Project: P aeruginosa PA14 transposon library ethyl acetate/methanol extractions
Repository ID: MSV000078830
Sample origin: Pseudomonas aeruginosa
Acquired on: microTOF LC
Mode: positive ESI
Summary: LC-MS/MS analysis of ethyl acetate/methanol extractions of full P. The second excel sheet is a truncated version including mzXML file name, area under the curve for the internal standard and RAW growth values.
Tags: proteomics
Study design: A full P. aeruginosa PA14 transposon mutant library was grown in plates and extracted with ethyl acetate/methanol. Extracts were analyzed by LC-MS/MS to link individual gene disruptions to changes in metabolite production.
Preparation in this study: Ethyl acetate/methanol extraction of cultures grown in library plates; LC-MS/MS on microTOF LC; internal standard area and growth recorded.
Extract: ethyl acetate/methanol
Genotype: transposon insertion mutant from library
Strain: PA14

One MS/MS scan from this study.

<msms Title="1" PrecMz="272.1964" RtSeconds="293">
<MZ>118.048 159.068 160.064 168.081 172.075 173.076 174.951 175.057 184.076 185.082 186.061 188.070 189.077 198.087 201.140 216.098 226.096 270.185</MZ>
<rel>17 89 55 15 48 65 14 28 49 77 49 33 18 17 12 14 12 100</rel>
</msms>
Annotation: Reads as magnesium adduct ion (MgC13H27N3Na+). This scan alone may not settle the call. Estimated probability 0.64.
